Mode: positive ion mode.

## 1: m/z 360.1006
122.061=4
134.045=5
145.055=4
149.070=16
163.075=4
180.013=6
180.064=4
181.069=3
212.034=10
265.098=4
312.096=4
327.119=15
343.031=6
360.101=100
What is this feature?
Tentatively Omeprazole sulfide 5-carboxylic acid, COc1ccc2nc(SCc3ncc(C(=O)O)c(OC)c3C)[nH]c2c1 (C17H17N3O4S, [M+H]+). Retention 0.4 min.
Assigned peaks: 122.061: C7H8NO+; 134.045: C4H8NO4+; 149.070: C8H9N2O+; 163.075: C10H11O2+; 180.013: C8H6NO2S+; 181.069: C10H13OS+; 265.098: C16H13N2O2+ (loss of CH5NO2S); 360.101: C17H18N3O4S+ (precursor)
Chance of each structure for C17H17N3O4S [M+H]+: Omeprazole sulfide 5-carboxylic acid, COc1ccc2nc(SCc3ncc(C(=O)O)c(OC)c3C)[nH]c2c1: 0.55; COC(=O)c1c[nH]c(CSc2nc3ccc(OC)cc3[nH]2)c(C)c1=O (in silico): 0.08; none of these: 0.37

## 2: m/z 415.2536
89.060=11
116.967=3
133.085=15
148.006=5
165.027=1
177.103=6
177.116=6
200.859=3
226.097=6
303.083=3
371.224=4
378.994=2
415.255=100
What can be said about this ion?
Tentatively Nonaethylene glycol, OCCOCCOCCOCCOCCOCCOCCOCCOCCO (C18H38O10, [M+H]+). Retention 0.4 min.

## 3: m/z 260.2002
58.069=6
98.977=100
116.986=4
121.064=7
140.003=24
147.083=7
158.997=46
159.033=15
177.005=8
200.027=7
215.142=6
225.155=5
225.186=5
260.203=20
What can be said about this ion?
Ion formula C17H26NO+; adduct and structure open. Another ion of the same compound would help confirm this. Much of the strong signal is not assigned to this ion. Retention 0.5 min.

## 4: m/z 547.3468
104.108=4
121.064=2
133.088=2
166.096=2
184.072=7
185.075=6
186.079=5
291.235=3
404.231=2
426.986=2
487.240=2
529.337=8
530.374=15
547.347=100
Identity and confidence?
Precursor loses H2O to 529.337. By mass alone: 104.108 C5H14NO+. No formula scored well. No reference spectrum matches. Retention 1.4 min.

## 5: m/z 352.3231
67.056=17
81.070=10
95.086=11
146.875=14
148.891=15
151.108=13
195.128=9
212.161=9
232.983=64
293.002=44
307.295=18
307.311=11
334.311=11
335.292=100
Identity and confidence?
By mass alone: 151.108 C5H15N2O3+, 95.086 C7H11+, 81.070 C6H9+. No formula scored well. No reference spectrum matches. Retention 2.4 min.

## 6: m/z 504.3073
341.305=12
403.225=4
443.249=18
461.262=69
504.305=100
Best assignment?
Ion formula C23H48NNaO7P+; adduct and structure open. A better scan would help confirm this. Retention 2.6 min.

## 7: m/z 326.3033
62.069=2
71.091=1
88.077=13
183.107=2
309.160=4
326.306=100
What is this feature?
Ion formula probably C20H40NO2+. Retention 3.2 min.
Assigned peaks: 88.077: C4H10NO+; 326.306: C20H40NO2+ (precursor)
Chance of each structure: 1-morpholin-4-ylhexadecan-1-one, CCCCCCCCCCCCCCCC(=O)N1CCOCC1 as [M+H]+: 0.11; N,N-bis(2-hydroxyethyl)hexadecanamide, CCCCCCCCCCCCCCCC(=O)N(CCO)CCO as [M+H-H2O]+: 0.05; none of these: 0.84

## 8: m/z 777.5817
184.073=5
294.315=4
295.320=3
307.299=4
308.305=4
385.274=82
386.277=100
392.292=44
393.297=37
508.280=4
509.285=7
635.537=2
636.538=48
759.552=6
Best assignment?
Ion formula probably C46H82O7P+. Another ion of the same compound would help confirm this. Retention 7.3 min.
Assigned peaks: 307.299: C21H39O+; 392.292: C24H40O4+•

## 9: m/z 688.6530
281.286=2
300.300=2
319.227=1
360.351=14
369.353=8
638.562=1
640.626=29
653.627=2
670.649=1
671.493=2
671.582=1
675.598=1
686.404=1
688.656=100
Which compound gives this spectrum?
Ion formula probably C43H87NNaO3+. Another ion of the same compound would help confirm this. Retention 9.3 min.

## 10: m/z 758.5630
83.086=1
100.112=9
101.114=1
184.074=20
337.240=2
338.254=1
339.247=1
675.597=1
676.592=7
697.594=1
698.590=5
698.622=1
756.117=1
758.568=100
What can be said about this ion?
Ion formula probably C42H81NO8P+. A better scan would help confirm this. Retention 9.3 min.
Assigned peaks: 100.112: C6H14N+; 184.074: C5H15NO4P+; 676.592: C42H78NO5+ (loss of H3O3P); 758.568: C42H81NO8P+ (precursor)

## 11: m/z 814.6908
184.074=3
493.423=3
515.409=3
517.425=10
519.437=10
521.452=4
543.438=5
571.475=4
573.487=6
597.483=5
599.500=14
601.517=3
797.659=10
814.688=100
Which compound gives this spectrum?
Ion formula C51H92NO6+; adduct and structure open. A better scan would help confirm this. Retention 9.6 min.

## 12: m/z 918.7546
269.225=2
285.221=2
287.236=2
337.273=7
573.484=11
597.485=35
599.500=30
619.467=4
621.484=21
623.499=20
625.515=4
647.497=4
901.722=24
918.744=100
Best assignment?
Ion formula C59H100NO6+; adduct and structure open. A better scan would help confirm this. Retention 9.9 min.

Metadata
Source: Homo sapiens
Clinical group: bipolar disorder (type I)
Material: fasted plasma
Method: positive mode QTOF
Title: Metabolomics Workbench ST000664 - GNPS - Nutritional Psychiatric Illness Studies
